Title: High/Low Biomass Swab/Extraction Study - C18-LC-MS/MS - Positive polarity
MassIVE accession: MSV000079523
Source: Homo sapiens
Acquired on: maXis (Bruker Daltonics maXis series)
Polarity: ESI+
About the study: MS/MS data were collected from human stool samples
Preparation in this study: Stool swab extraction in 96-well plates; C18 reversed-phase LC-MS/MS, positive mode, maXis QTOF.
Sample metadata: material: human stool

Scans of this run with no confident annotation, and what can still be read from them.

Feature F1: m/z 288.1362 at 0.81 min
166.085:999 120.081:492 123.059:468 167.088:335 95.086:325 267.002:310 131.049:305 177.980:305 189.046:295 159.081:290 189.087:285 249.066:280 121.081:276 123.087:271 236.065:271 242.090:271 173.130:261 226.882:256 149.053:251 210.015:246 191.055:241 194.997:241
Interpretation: Fragments with one fitting formula: 120.081 C8H10N+, 95.086 C7H11+. Formula: undetermined. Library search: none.

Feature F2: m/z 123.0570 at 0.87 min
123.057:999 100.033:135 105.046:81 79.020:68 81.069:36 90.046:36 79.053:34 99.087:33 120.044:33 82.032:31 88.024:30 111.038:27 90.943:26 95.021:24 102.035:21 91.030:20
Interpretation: Mass differences fit H2O to 105.046, CH4O to 91.030. Formula: undetermined. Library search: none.

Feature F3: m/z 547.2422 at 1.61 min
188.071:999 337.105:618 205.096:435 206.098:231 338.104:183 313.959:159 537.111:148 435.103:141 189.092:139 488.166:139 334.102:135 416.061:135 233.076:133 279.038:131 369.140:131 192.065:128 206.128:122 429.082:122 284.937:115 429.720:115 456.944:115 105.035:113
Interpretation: Mass differences fit C3H9N to 488.166. Formula: undetermined. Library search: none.

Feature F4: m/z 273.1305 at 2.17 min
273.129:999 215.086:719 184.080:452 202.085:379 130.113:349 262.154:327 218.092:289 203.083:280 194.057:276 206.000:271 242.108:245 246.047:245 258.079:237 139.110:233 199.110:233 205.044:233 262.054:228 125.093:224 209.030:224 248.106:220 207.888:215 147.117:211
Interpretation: Fragments with one fitting formula: 147.117 C11H15+. Formula: undetermined. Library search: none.

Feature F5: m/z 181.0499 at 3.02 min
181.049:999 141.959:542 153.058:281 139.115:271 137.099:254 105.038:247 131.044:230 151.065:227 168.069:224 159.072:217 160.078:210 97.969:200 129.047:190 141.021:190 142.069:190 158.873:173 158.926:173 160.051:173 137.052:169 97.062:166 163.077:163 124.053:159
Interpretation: Best ion formula, uncertain: C9H9O4+. A better scan would help confirm this. Much of the strong signal is not assigned to this ion.

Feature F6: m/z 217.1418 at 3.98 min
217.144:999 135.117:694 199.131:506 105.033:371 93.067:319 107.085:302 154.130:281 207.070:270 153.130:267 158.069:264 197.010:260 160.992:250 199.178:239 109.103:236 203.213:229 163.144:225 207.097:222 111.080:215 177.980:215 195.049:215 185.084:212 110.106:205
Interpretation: Best ion formula, uncertain: C11H21O4+. A better scan would help confirm this. Much of the strong signal is not assigned to this ion.

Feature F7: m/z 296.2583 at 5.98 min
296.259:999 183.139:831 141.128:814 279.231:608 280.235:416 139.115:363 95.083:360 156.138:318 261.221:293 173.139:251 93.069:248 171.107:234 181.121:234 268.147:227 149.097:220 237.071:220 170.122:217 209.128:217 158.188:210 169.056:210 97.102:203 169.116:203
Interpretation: Ion formula C18H34NO2+; adduct and structure open.

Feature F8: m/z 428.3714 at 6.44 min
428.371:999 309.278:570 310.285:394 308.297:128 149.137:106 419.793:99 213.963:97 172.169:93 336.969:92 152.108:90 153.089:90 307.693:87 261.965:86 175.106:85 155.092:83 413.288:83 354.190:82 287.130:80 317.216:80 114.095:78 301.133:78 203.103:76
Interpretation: Best ion formula, uncertain: C25H50NO4+. A better scan would help confirm this.

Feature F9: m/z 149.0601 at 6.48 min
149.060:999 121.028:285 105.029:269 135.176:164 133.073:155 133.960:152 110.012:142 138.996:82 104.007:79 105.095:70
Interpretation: C9H9O2+; most likely C9H8O2 as [M+H]+. No structure assigned.

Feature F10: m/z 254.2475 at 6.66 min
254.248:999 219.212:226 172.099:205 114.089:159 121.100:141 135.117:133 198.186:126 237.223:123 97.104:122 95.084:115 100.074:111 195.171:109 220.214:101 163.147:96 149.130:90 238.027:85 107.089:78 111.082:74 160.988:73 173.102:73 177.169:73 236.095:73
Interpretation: Likely the lipid FA 16:1 amide (C16H31NO, [M+H]+).

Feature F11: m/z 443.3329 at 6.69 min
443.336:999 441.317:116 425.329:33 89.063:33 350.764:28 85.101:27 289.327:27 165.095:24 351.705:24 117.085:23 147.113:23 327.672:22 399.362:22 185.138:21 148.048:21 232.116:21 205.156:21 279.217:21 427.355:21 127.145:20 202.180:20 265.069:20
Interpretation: Best ion formula, uncertain: C23H48NaO6+. Another ion of the same compound would help confirm this.

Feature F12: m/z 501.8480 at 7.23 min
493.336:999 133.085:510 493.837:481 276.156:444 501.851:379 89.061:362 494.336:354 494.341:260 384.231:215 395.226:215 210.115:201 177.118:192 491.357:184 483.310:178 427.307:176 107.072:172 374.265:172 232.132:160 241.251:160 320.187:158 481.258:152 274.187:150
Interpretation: Fragments with one fitting formula: 89.061 C4H9O2+. Formula: undetermined. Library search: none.

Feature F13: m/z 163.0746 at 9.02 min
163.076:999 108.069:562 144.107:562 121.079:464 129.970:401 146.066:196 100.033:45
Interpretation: Best ion formula, uncertain: C10H11O2+. A better scan would help confirm this.

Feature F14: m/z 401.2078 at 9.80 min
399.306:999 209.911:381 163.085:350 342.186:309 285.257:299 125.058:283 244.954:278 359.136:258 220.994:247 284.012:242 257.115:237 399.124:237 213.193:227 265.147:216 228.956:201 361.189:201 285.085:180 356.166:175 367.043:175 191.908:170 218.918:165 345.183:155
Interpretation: Best ion formula, uncertain: C22H29N2O5+. Another ion of the same compound would help confirm this. Much of the strong signal is not assigned to this ion.
